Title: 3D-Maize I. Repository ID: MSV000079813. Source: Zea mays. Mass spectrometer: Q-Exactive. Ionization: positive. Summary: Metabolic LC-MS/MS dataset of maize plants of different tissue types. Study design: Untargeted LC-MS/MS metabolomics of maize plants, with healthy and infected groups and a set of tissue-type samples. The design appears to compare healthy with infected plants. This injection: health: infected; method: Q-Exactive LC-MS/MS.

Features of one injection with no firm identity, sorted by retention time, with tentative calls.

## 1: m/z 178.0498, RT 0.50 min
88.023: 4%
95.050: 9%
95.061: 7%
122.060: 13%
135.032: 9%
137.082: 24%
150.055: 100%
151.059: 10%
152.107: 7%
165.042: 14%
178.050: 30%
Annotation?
Best ion formula, uncertain: C9H8NO3+. (p = 0.89).
Peak formulas, by exact mass: 95.050: C6H7O+ (loss of C3HNO2); 122.060: C7H8NO+ (loss of C2O2); 150.055: C8H8NO2+ (loss of CO); 165.042: C8H7NO3+•; 178.050: C9H8NO3+ precursor
Possible structures (probability): 0.09 5-Methoxyisatin, COc1ccc2c(c1)C(=O)C(=O)N2 as [M+H]+; 0.09 2-Hydroxy-7-methoxy-2H-1,4-benzoxazin-3(4H)-one, COc1ccc2c(c1)OC(O)C(=O)N2 as [M+H-H2O]+; 0.82 not listed

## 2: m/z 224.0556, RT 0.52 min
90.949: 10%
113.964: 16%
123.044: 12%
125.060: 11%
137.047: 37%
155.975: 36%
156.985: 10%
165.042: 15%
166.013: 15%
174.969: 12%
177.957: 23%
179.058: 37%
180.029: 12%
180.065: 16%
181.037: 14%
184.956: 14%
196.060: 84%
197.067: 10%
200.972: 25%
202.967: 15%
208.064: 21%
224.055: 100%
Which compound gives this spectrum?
Best ion formula, uncertain: C10H10NO5+. (p = 0.85).
Peak formulas, by exact mass: 123.044: C7H7O2+; 125.060: C7H9O2+ (loss of C3HNO3); 137.047: C7H7NO2+•; 165.042: C8H7NO3+•; 166.013: C7H4NO4+ (loss of C3H6O); 179.058: C9H9NO3+•; 180.029: C8H6NO4+ (loss of C2H4O); 181.037: C8H7NO4+•; 196.060: C9H10NO4+ (loss of CO); 224.055: C10H10NO5+ precursor

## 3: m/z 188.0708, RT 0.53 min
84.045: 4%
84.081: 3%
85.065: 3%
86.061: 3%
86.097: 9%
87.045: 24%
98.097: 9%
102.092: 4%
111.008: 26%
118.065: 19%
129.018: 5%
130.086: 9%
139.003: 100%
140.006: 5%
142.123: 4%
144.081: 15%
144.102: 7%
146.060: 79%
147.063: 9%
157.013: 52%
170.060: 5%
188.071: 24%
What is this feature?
Best ion formula, uncertain: C11H10NO2+. Some main peaks are unassigned, so the spectrum may be mixed.

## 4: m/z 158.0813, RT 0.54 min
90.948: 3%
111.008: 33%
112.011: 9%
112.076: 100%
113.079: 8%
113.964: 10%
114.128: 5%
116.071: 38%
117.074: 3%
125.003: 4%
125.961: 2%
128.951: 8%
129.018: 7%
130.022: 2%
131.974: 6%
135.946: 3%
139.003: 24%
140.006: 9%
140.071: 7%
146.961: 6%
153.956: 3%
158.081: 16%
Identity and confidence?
Tentatively N-acetylproline, CC(=O)N1CCCC1C(=O)O or a related isomer (C7H11NO3, [M+H]+). (p = 0.52).
Peak formulas, by exact mass: 112.076: C6H10NO+ (loss of CH2O2); 116.071: C5H10NO2+ (loss of C2H2O); 140.071: C7H10NO2+ (loss of H2O); 158.081: C7H12NO3+ precursor
Possible structures for C7H11NO3 [M+H]+ (probability): 0.49 N-acetylproline, CC(=O)N1CCCC1C(=O)O; 0.51 not listed

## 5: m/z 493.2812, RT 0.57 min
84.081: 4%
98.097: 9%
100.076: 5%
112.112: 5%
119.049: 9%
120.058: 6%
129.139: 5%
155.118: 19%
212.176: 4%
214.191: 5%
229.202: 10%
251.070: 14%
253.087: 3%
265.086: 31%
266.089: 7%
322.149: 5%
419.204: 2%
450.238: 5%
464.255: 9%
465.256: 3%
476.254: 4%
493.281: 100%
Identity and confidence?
Tentatively O=C1C2c3cc(ccc3OC2c2ccc(O)cc2)C2CC(O)=NCCCN1CCCCNCCCN2 or a related isomer (C28H36N4O4, [M+H]+). (p = 0.52).
Peak formulas, by exact mass: 84.081: C5H10N+; 98.097: C6H12N+; 100.076: C5H10NO+; 112.112: C7H14N+; 119.049: C8H7O+; 120.058: C8H8O+•; 129.139: C7H17N2+; 155.118: C8H15N2O+; 212.176: C11H22N3O+; 214.191: C11H24N3O+; 229.202: C11H25N4O+; 251.070: C16H11O3+; 253.087: C16H13O3+; 450.238: C26H32N3O4+ (loss of C2H5N); 464.255: C27H34N3O4+ (loss of CH3N); 493.281: C28H37N4O4+ precursor
Possible structures for C28H36N4O4 [M+H]+ (probability): 0.35 O=C1C2c3cc(ccc3OC2c2ccc(O)cc2)C2CC(O)=NCCCN1CCCCNCCCN2; 0.12 O=C1CC2NCCCNCCCCN(CCCN1)C(=O)C=Cc1ccc(O)c(c1)Oc1ccc2cc1; 0.11 O=C1CC2NCCCNCCCCN(CCCN1)C(=O)C1c3c(cccc32)OC1c1ccc(O)cc1; 0.06 O=C1CC2NCCCCNCCCN(CCCN1)C(=O)C1c3cc2ccc3OC1c1ccc(O)cc1; 0.36 not listed

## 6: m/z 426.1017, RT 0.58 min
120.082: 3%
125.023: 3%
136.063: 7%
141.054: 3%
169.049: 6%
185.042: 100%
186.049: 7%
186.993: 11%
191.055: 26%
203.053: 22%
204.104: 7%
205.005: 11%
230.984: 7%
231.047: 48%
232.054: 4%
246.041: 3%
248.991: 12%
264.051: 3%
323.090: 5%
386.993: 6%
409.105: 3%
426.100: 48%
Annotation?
Ion C16H21NNaO11+, likely [M+Na]+ of C16H21NO11; structure open. A better scan would help confirm this. (p = 0.83).
Peak formulas, by exact mass: 185.042: C6H10NaO5+; 191.055: C7H11O6+; 203.053: C6H12NaO6+; 231.047: C7H12NaO7+; 426.100: C16H21NNaO11+ precursor
Possible structures for C16H21NO11 [M+Na]+ (probability): 0.38 COc1ccc2c(c1OC)OC(OC1OC(CO)C(O)C(O)C1O)C(=O)N2O; 0.04 COc1ccc2c(c1)OC(O)(C1(O)C(O)OC(CO)C(O)C1O)C(=O)N2OC; 0.03 COc1cc2c(cc1OC)N(O)C(=O)C(OC1OC(CO)C(O)C(O)C1O)O2 (in silico); 0.03 COc1c(CO)ccc2c1OC(OC1OC(CO)C(O)C(O)C1O)C(=O)N2O; 0.52 not listed

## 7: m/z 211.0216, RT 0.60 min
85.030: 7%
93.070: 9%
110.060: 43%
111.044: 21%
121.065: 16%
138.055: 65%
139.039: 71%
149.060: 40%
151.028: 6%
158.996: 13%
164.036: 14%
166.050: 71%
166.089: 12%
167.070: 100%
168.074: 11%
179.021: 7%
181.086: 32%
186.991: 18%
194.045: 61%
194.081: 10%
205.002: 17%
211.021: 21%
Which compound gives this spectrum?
Composition C7H8NaO6+; not identified further. This ion alone may not settle the call. Some main peaks are unassigned, so the spectrum may be mixed.

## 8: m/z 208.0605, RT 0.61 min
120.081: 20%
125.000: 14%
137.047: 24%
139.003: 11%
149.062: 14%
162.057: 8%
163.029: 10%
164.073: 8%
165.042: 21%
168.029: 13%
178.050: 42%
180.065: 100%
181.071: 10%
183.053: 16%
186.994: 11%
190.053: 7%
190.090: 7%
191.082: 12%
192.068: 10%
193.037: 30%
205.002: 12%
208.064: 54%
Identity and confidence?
Mass differences fit CO to 180.065, CH2O to 178.050. Tentative formulas, best first: C10H10NO4+ (57% of fragment height). If right, neutral C10H9NO4, [M+H]+. Under C10H10NO4+: fragment formulas: 180.065 C9H10NO3+, 178.050 C9H8NO3+, 168.029 C7H6NO4+, 120.081 C8H10N+. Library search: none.

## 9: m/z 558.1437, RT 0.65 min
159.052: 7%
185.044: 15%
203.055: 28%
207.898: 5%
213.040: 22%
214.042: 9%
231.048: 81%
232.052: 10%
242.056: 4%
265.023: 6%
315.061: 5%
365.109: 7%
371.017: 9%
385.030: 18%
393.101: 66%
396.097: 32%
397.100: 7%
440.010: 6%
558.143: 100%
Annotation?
Ion C21H29NNaO15+, likely [M+Na]+ of C21H29NO15; structure open. (p = 0.76).
Peak formulas, by exact mass: 185.044: C6H10NaO5+; 203.055: C8H11O6+; 213.040: C9H9O6+; 231.048: C7H12NaO7+; 365.109: C14H21O11+; 393.101: C13H22NaO12+; 558.143: C21H29NNaO15+ precursor

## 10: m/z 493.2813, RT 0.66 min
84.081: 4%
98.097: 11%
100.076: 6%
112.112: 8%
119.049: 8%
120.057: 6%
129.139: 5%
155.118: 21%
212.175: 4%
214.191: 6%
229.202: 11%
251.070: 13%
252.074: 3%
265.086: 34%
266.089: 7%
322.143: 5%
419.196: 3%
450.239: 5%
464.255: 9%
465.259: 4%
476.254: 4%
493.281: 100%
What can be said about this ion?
Tentatively O=C1C2c3cc(ccc3OC2c2ccc(O)cc2)C2CC(O)=NCCCN1CCCCNCCCN2 or a related isomer (C28H36N4O4, [M+H]+). (p = 0.51).
Peak formulas, by exact mass: 84.081: C5H10N+; 98.097: C6H12N+; 100.076: C5H10NO+; 112.112: C7H14N+; 119.049: C8H7O+; 120.057: C8H8O+•; 129.139: C7H17N2+; 155.118: C8H15N2O+; 214.191: C11H24N3O+; 229.202: C11H25N4O+; 265.086: C17H13O3+; 322.143: C18H18N4O2+•; 419.196: C25H27N2O4+ (loss of C3H10N2); 450.239: C26H32N3O4+ (loss of C2H5N); 464.255: C27H34N3O4+ (loss of CH3N); 476.254: C28H34N3O4+ (loss of NH3); 493.281: C28H37N4O4+ precursor
Possible structures for C28H36N4O4 [M+H]+ (probability): 0.35 O=C1C2c3cc(ccc3OC2c2ccc(O)cc2)C2CC(O)=NCCCN1CCCCNCCCN2; 0.12 O=C1CC2NCCCNCCCCN(CCCN1)C(=O)C=Cc1ccc(O)c(c1)Oc1ccc2cc1; 0.11 O=C1CC2NCCCNCCCCN(CCCN1)C(=O)C1c3c(cccc32)OC1c1ccc(O)cc1; 0.06 O=C1CC2NCCCCNCCCN(CCCN1)C(=O)C1c3cc2ccc3OC1c1ccc(O)cc1; 0.36 not listed

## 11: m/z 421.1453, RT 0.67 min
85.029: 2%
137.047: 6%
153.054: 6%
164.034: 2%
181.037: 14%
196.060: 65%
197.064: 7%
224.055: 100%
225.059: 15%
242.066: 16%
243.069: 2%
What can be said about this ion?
Likely COc1ccc2c(c1OC)OC(OC1OC(CO)C(O)C(O)C1O)C(=O)N2O or a close isomer (C16H21NO11, [M+NH4]+). Class: Organooxygen compounds. (p = 0.72).
Peak formulas, by exact mass: 153.054: C8H9O3+; 181.037: C8H7NO4+•; 196.060: C9H10NO4+; 224.055: C10H10NO5+; 242.066: C10H12NO6+
Possible structures for C16H21NO11 [M+NH4]+ (probability): 0.72 COc1ccc2c(c1OC)OC(OC1OC(CO)C(O)C(O)C1O)C(=O)N2O; 0.28 not listed

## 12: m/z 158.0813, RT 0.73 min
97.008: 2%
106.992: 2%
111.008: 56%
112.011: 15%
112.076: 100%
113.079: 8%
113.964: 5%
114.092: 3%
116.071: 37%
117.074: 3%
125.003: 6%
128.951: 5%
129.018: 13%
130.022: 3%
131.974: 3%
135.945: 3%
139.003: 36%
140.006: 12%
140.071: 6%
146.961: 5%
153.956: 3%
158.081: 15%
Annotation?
Tentatively N-acetylproline, CC(=O)N1CCCC1C(=O)O or a related isomer (C7H11NO3, [M+H]+). (p = 0.51).
Peak formulas, by exact mass: 112.076: C6H10NO+ (loss of CH2O2); 116.071: C5H10NO2+ (loss of C2H2O); 140.071: C7H10NO2+ (loss of H2O); 158.081: C7H12NO3+ precursor
Possible structures for C7H11NO3 [M+H]+ (probability): 0.48 N-acetylproline, CC(=O)N1CCCC1C(=O)O; 0.52 not listed

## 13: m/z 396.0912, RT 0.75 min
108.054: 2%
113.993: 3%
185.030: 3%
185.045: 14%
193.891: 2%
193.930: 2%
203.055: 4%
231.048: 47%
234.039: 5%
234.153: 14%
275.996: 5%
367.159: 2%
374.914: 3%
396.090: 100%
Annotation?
Ion C15H19NNaO10+, likely [M+Na]+ of C15H19NO10; structure open. A better scan would help confirm this. (p = 0.78).
Peak formulas, by exact mass: 185.030: C4H9O8+; 185.045: C8H9O5+; 231.048: C7H12NaO7+; 234.039: C11H8NO5+; 396.090: C15H19NNaO10+ precursor
Possible structures for C15H19NO10 [M+Na]+ (probability): 0.13 DIMBOA + O-Hex, COc1ccc2c(c1)OC(OC1OC(CO)C(O)C(O)C1O)C(=O)N2O; 0.03 COc1ccc2c(c1)ON(O)C(=O)C2OC1OC(CO)C(O)C(O)C1O; 0.84 not listed

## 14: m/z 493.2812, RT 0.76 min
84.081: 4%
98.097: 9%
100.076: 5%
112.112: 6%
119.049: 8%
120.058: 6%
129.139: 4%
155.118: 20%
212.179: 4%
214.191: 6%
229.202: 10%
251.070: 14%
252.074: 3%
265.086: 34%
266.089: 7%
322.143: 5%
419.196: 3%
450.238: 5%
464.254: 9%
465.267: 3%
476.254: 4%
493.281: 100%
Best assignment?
Tentatively O=C1C2c3cc(ccc3OC2c2ccc(O)cc2)C2CC(O)=NCCCN1CCCCNCCCN2 or a related isomer (C28H36N4O4, [M+H]+). Class: 2-arylbenzofuran flavonoids. (p = 0.52).
Peak formulas, by exact mass: 84.081: C5H10N+; 98.097: C6H12N+; 100.076: C5H10NO+; 112.112: C7H14N+; 119.049: C8H7O+; 120.058: C8H8O+•; 129.139: C7H17N2+; 155.118: C8H15N2O+; 214.191: C11H24N3O+; 229.202: C11H25N4O+; 265.086: C17H13O3+; 419.196: C25H27N2O4+ (loss of C3H10N2); 450.238: C26H32N3O4+ (loss of C2H5N); 464.254: C27H34N3O4+ (loss of CH3N); 493.281: C28H37N4O4+ precursor
Possible structures for C28H36N4O4 [M+H]+ (probability): 0.35 O=C1C2c3cc(ccc3OC2c2ccc(O)cc2)C2CC(O)=NCCCN1CCCCNCCCN2; 0.12 O=C1CC2NCCCNCCCCN(CCCN1)C(=O)C=Cc1ccc(O)c(c1)Oc1ccc2cc1; 0.11 O=C1CC2NCCCNCCCCN(CCCN1)C(=O)C1c3c(cccc32)OC1c1ccc(O)cc1; 0.06 O=C1CC2NCCCCNCCCN(CCCN1)C(=O)C1c3cc2ccc3OC1c1ccc(O)cc1; 0.36 not listed

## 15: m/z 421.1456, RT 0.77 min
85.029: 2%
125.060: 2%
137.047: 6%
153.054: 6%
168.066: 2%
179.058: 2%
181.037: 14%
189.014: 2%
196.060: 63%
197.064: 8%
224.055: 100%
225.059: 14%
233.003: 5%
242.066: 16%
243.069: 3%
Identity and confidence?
Likely COc1ccc2c(c1OC)OC(OC1OC(CO)C(O)C(O)C1O)C(=O)N2O or a close isomer (C16H21NO11, [M+NH4]+). Class: Organooxygen compounds. (p = 0.72).
Peak formulas, by exact mass: 153.054: C8H9O3+; 181.037: C8H7NO4+•; 196.060: C9H10NO4+; 224.055: C10H10NO5+; 242.066: C10H12NO6+
Possible structures for C16H21NO11 [M+NH4]+ (probability): 0.72 COc1ccc2c(c1OC)OC(OC1OC(CO)C(O)C(O)C1O)C(=O)N2O; 0.28 not listed
